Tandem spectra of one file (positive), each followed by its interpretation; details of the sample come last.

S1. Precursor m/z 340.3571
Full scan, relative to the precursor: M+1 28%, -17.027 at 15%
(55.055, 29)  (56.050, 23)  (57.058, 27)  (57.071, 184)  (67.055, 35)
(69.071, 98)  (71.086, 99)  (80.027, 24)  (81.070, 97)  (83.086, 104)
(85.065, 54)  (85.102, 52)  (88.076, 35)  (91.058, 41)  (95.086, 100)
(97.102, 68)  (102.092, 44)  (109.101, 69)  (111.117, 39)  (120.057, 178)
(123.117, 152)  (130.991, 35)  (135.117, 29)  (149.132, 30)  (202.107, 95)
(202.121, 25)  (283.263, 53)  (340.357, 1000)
Likely formula C22H45NO ([M+H]+, ion C22H46NO+). tR 15.9 min. Collision energy 30.
Structure candidates for C22H45NO [M+H]+, most likely first: Docosanamide, CCCCCCCCCCCCCCCCCCCCCC(N)=O 23% | none of these 77%

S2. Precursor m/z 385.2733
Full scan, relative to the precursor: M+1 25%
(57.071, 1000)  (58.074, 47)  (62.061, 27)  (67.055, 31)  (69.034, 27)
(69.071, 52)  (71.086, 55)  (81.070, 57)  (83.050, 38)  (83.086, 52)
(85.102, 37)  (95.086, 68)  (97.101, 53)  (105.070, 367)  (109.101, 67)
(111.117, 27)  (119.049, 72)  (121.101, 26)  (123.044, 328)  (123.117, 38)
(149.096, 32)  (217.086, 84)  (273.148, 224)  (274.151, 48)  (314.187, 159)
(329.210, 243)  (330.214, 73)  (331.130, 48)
Mass differences fit C4H8 to 329.210. Tentative composition C25H37O3+. tR 15.8 min. Collision energy 30.

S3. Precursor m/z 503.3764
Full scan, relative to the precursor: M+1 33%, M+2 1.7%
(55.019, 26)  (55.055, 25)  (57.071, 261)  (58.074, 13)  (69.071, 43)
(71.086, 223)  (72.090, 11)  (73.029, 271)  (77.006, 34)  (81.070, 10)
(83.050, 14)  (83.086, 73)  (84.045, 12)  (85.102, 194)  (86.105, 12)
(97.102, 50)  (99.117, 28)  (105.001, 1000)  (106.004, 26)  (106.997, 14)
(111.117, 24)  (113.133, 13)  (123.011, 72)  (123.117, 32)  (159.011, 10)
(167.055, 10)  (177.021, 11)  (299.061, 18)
Tentative composition C28H55O5S+. Class: Carboxylic acids and derivatives. tR 15.9 min. Collision energy 30.

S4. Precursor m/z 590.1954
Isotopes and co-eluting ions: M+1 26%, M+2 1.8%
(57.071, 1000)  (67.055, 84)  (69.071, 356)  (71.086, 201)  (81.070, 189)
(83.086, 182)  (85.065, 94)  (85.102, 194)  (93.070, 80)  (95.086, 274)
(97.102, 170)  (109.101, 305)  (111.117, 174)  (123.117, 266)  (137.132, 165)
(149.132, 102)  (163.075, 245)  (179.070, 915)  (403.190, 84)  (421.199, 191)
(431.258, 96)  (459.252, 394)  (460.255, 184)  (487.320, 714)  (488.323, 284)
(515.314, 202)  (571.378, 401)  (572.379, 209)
By mass alone: 109.101 C8H13+, 95.086 C7H11+, 69.071 C5H9+. No confident formula. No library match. tR 15.9 min. Collision energy 30.

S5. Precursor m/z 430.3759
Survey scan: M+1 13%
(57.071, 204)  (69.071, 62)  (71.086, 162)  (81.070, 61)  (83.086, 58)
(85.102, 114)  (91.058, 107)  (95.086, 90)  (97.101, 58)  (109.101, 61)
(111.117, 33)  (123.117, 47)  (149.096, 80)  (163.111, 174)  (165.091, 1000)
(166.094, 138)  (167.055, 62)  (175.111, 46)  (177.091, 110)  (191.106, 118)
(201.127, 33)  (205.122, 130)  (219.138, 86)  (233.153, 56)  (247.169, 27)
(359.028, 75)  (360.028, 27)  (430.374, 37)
By mass alone: 95.086 C7H11+, 85.102 C6H13+, 71.086 C5H11+. No confident formula. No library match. tR 15.8 min. Collision energy 30.

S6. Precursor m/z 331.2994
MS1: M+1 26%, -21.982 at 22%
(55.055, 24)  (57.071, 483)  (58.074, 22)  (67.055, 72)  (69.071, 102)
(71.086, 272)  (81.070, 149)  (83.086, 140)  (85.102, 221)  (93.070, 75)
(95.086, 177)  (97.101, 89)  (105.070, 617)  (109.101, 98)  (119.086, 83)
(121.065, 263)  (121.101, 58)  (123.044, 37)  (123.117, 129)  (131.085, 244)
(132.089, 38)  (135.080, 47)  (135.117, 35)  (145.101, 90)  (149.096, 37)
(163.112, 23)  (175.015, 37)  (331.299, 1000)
Likely formula C23H38O ([M+H]+, ion C23H39O+). tR 15.9 min. Collision energy 30.
Structure candidates for C23H38O [M+H]+, most likely first: 1-phenylheptadecan-1-one, CCCCCCCCCCCCCCCCC(=O)c1ccccc1 43% | none of these 57%

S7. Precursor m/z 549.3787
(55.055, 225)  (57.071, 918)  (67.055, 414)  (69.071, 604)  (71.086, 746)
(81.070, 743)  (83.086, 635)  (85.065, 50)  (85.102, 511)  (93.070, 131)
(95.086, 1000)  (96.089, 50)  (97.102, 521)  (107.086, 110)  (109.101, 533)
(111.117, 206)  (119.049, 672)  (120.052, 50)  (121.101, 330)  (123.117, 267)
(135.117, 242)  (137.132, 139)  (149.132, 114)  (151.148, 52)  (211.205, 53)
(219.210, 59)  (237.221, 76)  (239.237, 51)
By mass alone: 95.086 C7H11+, 81.070 C6H9+, 71.086 C5H11+. No confident formula. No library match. The spectrum may be mixed. tR 15.9 min. Collision energy 30.

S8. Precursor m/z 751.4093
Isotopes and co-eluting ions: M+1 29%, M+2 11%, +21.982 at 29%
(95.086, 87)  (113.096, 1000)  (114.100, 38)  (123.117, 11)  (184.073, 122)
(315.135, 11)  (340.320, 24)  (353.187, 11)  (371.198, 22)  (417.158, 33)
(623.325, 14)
By mass alone: 113.096 C7H13O+, 95.086 C7H11+. No confident formula. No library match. tR 15.9 min. Collision energy 30.

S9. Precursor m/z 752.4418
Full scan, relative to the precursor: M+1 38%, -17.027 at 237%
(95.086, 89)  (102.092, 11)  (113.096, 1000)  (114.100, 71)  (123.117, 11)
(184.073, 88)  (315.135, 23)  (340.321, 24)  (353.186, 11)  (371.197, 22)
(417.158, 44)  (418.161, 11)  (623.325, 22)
By mass alone: 113.096 C7H13O+, 95.086 C7H11+. No confident formula. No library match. tR 15.9 min. Collision energy 30.

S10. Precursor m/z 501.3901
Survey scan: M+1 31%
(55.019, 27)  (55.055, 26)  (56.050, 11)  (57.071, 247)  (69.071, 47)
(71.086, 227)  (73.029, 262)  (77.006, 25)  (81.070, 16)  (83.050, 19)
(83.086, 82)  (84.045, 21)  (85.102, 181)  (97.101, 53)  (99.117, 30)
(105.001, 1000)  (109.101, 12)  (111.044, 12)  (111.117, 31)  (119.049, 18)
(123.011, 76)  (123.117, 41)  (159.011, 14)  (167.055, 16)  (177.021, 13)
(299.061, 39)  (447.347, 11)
By mass alone: 85.102 C6H13+, 73.029 C3H5O2+, 71.086 C5H11+. No confident formula. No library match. tR 15.8 min. Collision energy 30.

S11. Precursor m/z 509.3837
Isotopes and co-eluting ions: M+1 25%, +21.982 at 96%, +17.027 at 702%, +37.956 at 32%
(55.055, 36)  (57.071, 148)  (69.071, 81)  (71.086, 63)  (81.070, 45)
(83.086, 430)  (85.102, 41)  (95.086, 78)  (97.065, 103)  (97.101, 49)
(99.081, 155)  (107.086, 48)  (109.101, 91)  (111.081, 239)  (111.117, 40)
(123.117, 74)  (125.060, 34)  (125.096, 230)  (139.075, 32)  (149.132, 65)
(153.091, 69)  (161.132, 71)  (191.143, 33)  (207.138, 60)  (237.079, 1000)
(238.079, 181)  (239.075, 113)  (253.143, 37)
Tentative composition C30H53O6+. tR 15.9 min. Collision energy 30.

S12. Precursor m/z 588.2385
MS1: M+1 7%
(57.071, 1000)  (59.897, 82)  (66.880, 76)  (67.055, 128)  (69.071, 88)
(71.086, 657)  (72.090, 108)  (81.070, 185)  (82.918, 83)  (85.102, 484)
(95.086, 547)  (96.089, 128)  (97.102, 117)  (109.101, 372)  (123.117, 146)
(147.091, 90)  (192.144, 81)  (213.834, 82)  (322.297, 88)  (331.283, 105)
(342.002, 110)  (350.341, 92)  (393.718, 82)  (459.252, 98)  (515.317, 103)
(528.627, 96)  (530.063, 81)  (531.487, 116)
By mass alone: 95.086 C7H11+, 85.102 C6H13+, 71.086 C5H11+. No confident formula. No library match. tR 15.9 min. Collision energy 30.

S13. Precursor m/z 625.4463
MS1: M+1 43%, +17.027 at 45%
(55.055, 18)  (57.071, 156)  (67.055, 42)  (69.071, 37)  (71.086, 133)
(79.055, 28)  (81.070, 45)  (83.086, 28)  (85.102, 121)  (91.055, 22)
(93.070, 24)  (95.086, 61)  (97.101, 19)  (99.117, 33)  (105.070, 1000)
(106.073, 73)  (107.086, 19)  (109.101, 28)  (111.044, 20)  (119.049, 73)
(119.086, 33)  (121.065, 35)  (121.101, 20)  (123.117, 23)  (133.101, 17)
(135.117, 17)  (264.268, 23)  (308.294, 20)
By mass alone: 105.070 C8H9+, 85.102 C6H13+, 71.086 C5H11+. Formula candidates: C39H61O6+ (score 0.76, explains 84%). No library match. tR 15.9 min. Collision energy 30.

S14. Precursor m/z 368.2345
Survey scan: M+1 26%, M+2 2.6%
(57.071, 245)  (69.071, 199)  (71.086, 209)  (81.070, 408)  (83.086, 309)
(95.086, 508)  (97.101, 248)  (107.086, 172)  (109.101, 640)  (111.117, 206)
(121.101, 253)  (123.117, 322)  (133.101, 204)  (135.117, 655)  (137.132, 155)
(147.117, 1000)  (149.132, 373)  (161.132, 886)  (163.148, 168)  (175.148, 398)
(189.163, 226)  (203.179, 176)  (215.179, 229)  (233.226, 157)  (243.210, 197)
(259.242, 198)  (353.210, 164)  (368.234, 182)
By mass alone: 161.132 C12H17+, 147.117 C11H15+, 135.117 C10H15+. Formula candidates: C20H35NO3P+ (score 0.19, explains 88%). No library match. tR 15.8 min. Collision energy 30.

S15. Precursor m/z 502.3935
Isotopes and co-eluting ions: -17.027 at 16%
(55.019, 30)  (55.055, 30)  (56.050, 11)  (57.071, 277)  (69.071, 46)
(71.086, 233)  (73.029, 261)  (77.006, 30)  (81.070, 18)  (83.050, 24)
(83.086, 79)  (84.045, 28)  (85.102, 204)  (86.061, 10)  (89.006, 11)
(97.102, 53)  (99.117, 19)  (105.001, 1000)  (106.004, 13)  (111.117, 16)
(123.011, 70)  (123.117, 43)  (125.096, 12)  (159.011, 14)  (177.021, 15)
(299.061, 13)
By mass alone: 85.102 C6H13+, 73.029 C3H5O2+, 71.086 C5H11+. Formula candidates: C28H56NO4S+ (score 0.10, explains 85%). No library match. tR 15.9 min. Collision energy 30.

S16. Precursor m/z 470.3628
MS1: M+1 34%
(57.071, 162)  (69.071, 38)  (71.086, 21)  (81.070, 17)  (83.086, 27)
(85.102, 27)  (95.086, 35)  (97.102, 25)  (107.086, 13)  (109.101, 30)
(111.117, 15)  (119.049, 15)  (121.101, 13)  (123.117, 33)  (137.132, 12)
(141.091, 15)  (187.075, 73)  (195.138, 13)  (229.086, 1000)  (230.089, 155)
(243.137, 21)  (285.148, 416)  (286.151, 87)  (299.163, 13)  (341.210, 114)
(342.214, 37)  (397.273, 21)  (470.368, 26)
Likely formula C30H44O3 ([M+NH4]+, ion C30H48NO3+). tR 15.9 min. Collision energy 30.

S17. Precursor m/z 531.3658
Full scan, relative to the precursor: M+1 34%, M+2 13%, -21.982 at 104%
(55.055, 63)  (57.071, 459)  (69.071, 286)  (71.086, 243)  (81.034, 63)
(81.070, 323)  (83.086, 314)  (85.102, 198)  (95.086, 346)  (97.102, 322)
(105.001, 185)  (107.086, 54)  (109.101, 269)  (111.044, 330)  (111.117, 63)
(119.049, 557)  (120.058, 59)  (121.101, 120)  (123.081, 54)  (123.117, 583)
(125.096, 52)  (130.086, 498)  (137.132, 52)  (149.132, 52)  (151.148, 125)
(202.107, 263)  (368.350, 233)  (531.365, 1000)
By mass alone: 130.086 C6H12NO2+, 111.044 C6H7O2+, 95.086 C7H11+. No confident formula. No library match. tR 15.9 min. Collision energy 30.

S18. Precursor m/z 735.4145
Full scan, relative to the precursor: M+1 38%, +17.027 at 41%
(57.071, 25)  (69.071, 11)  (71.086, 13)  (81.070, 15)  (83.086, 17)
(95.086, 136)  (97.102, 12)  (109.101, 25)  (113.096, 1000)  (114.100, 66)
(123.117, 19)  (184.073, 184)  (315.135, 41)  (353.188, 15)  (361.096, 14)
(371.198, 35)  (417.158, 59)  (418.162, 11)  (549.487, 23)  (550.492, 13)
By mass alone: 113.096 C7H13O+, 95.086 C7H11+. No confident formula. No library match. tR 15.8 min. Collision energy 30.

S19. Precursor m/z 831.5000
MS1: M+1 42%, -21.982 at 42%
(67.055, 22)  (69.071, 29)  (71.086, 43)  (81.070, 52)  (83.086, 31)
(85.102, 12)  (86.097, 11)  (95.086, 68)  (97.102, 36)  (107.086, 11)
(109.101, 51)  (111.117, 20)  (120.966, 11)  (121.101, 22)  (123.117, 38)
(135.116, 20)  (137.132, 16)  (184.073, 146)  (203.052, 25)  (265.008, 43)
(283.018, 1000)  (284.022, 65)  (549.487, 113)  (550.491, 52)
Composition C41H77NaO13P+; not identified further. tR 15.8 min. Collision energy 30.

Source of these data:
Organism: Cricetulus griseus
MS platform: Thermo Q Exactive Orbitrap
Run details: extract: acidified chloroform/methanol (1:2); material: Golgi membrane from CHO cells; Golgi membrane sample; chromatography: Reversed phase; ACQUITY BEH C8 column (2.1 × 100 mm, 1.7 µm)
Data set: Analysis of short chain phosphatidylcholine (PC) on the Golgi membrane
Accession: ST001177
